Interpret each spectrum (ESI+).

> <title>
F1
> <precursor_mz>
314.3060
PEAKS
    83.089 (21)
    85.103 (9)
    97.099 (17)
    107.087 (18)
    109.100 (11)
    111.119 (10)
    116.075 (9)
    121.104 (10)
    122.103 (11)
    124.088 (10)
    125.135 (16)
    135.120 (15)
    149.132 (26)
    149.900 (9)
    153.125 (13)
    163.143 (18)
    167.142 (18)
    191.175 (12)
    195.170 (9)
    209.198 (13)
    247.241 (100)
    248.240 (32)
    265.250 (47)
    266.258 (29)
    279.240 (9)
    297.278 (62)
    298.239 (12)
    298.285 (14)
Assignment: Tentatively the lipid FA 18:1 methyl ester (C19H36O2, [M+NH4]+). Confidence 0.56. Elutes at 14.0 min.

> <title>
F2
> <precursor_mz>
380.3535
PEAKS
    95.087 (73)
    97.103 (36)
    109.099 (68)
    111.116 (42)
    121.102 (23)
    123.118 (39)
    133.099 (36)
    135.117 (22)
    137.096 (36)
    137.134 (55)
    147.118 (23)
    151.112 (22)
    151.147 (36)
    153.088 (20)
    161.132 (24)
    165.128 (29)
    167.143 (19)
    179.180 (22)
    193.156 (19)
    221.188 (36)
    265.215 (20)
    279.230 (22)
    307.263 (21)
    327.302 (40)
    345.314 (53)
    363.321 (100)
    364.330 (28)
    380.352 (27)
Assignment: Composition C24H46NO2+; not identified further. Elutes at 14.2 min.

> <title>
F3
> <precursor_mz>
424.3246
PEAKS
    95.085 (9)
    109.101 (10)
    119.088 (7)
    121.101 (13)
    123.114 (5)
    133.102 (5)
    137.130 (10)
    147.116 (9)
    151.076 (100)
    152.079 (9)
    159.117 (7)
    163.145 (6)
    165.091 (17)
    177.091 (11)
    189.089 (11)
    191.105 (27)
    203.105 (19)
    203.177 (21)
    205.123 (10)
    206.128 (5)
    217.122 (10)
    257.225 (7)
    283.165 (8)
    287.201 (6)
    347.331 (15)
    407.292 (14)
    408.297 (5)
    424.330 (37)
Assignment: Ranked ion formulas (unconfirmed): C25H46NO2S+ (score 0.66, explains 83%); C28H42NO2+ (score 0.15, explains 80%). Top candidate: [M+H]+ of C25H45NO2S. Low-mass fragments fit 121.101 C9H13+, 109.101 C8H13+, 95.085 C7H11+. Elutes at 14.5 min.

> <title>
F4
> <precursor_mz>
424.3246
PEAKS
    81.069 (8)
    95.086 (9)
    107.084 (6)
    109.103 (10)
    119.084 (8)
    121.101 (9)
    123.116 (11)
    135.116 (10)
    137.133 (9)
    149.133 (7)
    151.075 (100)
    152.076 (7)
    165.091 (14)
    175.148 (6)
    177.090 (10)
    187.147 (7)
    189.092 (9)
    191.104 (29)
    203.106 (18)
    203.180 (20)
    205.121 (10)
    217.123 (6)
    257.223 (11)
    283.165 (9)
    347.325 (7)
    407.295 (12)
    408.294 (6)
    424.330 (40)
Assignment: Neutral losses: NH3 to 407.295. Low-mass fragments fit 135.116 C10H15+, 123.116 C9H15+, 121.101 C9H13+. Elutes at 14.5 min.

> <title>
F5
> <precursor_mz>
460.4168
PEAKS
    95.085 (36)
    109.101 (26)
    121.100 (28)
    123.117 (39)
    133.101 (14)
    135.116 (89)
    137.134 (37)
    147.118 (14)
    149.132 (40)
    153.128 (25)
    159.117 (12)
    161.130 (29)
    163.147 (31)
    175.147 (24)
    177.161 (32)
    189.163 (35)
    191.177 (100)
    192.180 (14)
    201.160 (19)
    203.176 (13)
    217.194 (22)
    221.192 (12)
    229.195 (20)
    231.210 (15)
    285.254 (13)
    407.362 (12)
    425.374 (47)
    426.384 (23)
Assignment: Main product ions: 425.374 C30H49O+, 135.116 C10H15+, 123.117 C9H15+, 95.085 C7H11+. Likely formula C30H50O2 ([M+NH4]+, ion C30H54NO2+). Likely class: Prenol lipids. Confidence 0.94. Elutes at 14.6 min.
Candidates for C30H50O2 [M+NH4]+, with the chance of each: diepoxysqualene, CC(=CCCC=C(C)CCC=C(C)CCC1OC1(C)C)CCC=C(C)CCC1OC1(C)C 0.10 | CC(=CCCC=C(C)CCC1OC1(C)C)CCC=C(C)CCC=C(C)CCC1OC1(C)C 0.04 | Lup-20(29)-ene-2alpha,3beta-diol, C=C(C)C1CCC2(C)CCC3(C)C(CCC4C5(C)CC(O)C(O)C(C)(C)C5CCC43C)C12 0.03 | something else 0.83

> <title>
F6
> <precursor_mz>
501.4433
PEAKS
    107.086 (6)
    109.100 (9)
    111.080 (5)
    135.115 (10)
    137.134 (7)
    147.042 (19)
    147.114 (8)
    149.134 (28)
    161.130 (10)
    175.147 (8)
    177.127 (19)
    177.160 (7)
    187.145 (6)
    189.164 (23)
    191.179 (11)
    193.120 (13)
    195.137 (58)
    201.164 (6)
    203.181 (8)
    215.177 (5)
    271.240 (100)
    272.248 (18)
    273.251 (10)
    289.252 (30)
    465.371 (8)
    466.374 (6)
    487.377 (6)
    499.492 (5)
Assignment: Ranked ion formulas (unconfirmed): C32H57N2O2+ (score 0.54, explains 67%). Top candidate: [M+H]+ of C32H56N2O2. Assuming C32H57N2O2+: fragments: 271.240 C20H31+, 195.137 C12H19O2+. Elutes at 14.6 min.

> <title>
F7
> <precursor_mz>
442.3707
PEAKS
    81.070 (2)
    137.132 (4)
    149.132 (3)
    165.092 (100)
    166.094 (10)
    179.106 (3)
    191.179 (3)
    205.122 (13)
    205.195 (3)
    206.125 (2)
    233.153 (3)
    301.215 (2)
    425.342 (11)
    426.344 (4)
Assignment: Composition C29H48NO2+; not identified further. Elutes at 14.6 min.

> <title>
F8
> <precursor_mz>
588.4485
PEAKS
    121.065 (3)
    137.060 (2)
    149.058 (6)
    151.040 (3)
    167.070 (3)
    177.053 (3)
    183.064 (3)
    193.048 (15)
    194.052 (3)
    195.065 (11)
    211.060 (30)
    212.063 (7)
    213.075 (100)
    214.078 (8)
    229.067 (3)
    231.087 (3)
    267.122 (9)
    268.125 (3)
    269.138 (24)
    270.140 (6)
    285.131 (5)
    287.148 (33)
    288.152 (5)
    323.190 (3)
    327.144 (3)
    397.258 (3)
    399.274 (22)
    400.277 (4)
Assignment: Likely formula C32H58O8 ([M+NH4]+, ion C32H62NO8+). Confidence 0.77. Elutes at 14.7 min.
Candidates for C32H58O8 [M+NH4]+, with the chance of each: tris(2-ethylhexyl) 2-acetyloxypropane-1,2,3-tricarboxylate, CCCCC(CC)COC(=O)CC(CC(=O)OCC(CC)CCCC)(OC(C)=O)C(=O)OCC(CC)CCCC 0.29 | something else 0.71

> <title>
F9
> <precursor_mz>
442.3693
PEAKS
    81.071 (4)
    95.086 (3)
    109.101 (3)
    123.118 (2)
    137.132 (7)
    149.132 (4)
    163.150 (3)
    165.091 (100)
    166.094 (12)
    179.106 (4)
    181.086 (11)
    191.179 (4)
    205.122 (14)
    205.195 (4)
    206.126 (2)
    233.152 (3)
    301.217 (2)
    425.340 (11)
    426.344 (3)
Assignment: [M+NH4]+ of C29H44O2; a weak lead is alpha-Tocotrienol, CC(C)=CCCC(C)=CCCC(C)=CCCC1(C)CCc2c(C)c(O)c(C)c(C)c2O1 or something close to it. Likely class: Prenol lipids. Confidence 0.52. Elutes at 14.7 min.
Candidates for C29H44O2 [M+NH4]+, with the chance of each: alpha-Tocotrienol, CC(C)=CCCC(C)=CCCC(C)=CCCC1(C)CCc2c(C)c(O)c(C)c(C)c2O1 0.48 | COc1cc2c(c(C)c1C)OC(C)(CCC=C(C)CCC=C(C)CCC=C(C)C)CC2 0.03 | something else 0.49

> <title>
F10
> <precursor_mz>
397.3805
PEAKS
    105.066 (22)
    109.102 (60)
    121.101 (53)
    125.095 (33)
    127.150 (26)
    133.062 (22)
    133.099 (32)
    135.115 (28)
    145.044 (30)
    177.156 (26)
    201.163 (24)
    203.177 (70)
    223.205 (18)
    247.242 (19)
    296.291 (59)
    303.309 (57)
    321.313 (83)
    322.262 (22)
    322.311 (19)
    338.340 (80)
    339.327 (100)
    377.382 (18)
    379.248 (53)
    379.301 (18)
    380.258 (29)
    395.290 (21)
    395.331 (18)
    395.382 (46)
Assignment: Ranked ion formulas (unconfirmed): C24H49N2O2+ (score 0.33, explains 54%). Low-mass fragments fit 121.101 C9H13+, 109.102 C8H13+. Elutes at 14.8 min.

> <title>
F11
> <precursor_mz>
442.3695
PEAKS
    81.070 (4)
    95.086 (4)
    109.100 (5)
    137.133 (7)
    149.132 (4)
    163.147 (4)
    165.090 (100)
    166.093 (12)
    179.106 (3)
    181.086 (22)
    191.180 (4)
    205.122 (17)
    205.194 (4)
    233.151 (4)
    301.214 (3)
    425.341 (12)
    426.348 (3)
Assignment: [M+NH4]+ of C29H44O2; a weak lead is alpha-Tocotrienol, CC(C)=CCCC(C)=CCCC(C)=CCCC1(C)CCc2c(C)c(O)c(C)c(C)c2O1 or something close to it. Likely class: Prenol lipids. Confidence 0.51. Elutes at 14.8 min.
Candidates for C29H44O2 [M+NH4]+, with the chance of each: alpha-Tocotrienol, CC(C)=CCCC(C)=CCCC(C)=CCCC1(C)CCc2c(C)c(O)c(C)c(C)c2O1 0.48 | COc1cc2c(c(C)c1C)OC(C)(CCC=C(C)CCC=C(C)CCC=C(C)C)CC2 0.03 | something else 0.49

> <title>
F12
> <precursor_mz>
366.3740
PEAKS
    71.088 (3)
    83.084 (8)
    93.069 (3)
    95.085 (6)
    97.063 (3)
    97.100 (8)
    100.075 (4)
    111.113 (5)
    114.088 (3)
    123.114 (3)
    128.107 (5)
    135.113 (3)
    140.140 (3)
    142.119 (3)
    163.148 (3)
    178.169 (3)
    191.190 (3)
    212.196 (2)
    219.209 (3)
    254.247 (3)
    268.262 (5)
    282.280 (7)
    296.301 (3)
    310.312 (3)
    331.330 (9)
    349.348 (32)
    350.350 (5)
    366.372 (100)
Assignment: Likely the lipid FA 24:1 amide (C24H47NO, [M+H]+). Confidence 0.75. Elutes at 14.8 min.

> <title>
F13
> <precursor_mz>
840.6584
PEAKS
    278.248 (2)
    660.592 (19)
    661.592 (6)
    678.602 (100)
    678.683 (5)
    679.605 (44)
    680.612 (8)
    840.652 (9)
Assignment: Likely the lipid HexCer 42:3;O4 (C48H89NO10, [M+H]+). Confidence 0.81. Elutes at 14.8 min.

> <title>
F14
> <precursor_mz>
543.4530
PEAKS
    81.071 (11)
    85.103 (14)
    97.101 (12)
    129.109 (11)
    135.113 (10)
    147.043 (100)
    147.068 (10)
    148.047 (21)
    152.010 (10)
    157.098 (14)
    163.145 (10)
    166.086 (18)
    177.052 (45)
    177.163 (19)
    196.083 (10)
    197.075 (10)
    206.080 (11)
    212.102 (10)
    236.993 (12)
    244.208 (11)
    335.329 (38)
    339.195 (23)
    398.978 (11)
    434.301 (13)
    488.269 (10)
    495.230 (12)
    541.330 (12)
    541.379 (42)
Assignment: Low-mass fragments fit 97.101 C7H13+. Elutes at 14.9 min.

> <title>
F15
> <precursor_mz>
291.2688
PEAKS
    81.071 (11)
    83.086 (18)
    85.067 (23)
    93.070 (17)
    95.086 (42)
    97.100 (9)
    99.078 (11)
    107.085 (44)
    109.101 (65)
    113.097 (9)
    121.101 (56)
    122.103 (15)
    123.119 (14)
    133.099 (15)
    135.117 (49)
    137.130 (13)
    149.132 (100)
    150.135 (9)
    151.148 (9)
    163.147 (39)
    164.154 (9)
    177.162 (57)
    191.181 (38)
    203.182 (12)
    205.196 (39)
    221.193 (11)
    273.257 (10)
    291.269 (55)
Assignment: Assigned ions: 135.117 C10H15+, 121.101 C9H13+, 109.101 C8H13+. Likely formula C20H34O ([M+H]+, ion C20H35O+). Confidence 0.77. Elutes at 14.9 min.

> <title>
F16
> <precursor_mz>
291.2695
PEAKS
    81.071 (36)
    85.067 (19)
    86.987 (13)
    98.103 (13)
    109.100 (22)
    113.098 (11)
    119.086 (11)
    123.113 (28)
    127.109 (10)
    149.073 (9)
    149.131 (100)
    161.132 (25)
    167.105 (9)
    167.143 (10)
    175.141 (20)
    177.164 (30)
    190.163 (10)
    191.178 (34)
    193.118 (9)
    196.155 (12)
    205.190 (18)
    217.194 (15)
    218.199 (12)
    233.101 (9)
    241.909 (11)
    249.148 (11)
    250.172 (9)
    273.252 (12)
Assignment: Assigned ions: 191.178 C14H23+, 177.164 C13H21+, 161.132 C12H17+. Composition C20H35O+; not identified further. Much of the strong signal is not assigned to this ion. Elutes at 15.0 min.

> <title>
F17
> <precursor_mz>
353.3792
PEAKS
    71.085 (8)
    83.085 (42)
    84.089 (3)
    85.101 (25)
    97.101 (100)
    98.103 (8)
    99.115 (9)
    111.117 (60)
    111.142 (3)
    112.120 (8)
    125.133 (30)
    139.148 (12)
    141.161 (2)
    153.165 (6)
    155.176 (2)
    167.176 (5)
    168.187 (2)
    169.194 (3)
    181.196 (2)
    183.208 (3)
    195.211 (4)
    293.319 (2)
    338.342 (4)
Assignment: Main product ions: 139.148 C10H19+, 125.133 C9H17+, 111.117 C8H15+, 97.101 C7H13+, 85.101 C6H13+, 83.085 C6H11+. Likely formula C24H48O ([M+H]+, ion C24H49O+). Likely class: Fatty Acyls. Confidence 0.81. Elutes at 15.0 min.

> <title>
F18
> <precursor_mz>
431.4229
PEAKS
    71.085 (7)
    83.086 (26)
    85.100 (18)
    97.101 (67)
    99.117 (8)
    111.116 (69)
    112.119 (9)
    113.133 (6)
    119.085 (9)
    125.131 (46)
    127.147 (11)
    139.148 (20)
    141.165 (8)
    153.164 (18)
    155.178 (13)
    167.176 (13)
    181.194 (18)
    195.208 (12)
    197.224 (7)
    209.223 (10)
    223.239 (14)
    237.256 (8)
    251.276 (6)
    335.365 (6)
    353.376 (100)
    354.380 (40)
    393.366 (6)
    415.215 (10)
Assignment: Ranked ion formulas (unconfirmed): C30H55O+ (score 0.45, explains 72%). Neutral losses: C6H6 to 353.376. Low-mass fragments fit 125.131 C9H17+, 111.116 C8H15+, 97.101 C7H13+. Elutes at 15.0 min.

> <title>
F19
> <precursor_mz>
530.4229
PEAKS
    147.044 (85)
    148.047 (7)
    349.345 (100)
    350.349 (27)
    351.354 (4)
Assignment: Likely formula C33H52O4 ([M+NH4]+, ion C33H56NO4+). Confidence 0.73. Elutes at 15.0 min.

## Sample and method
Source: Euphorbia hirta
Instrument: Maxis II q-TOF
Study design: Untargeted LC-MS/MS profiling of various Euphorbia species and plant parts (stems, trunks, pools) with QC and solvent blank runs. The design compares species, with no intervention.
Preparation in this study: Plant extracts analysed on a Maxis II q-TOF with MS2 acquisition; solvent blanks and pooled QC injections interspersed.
Sample: material: stem
Data set: Various plant parts
Keywords: Euphorbia, LC-MS
Accession: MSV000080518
